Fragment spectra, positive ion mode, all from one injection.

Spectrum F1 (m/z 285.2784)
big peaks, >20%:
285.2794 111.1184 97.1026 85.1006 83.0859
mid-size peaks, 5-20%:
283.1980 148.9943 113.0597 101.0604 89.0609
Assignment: The ion is C18H37O2+. Much of the strong signal is not assigned to this ion. Observed at 44 s.

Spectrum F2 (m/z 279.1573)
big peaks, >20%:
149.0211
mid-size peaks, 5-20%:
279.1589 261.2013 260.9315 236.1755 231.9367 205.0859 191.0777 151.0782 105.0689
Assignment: The ion is C16H23O4+. A better scan would help confirm this. Much of the strong signal is not assigned to this ion. Observed at 44 s.

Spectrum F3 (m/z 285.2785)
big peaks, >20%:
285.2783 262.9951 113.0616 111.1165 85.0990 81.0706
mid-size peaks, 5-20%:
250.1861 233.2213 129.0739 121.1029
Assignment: The ion is C18H37O2+. Much of the strong signal is not assigned to this ion. Observed at 45 s.

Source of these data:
Instrument: maXis
Sample metadata: run type: blank
Title: AMG 500 09202016
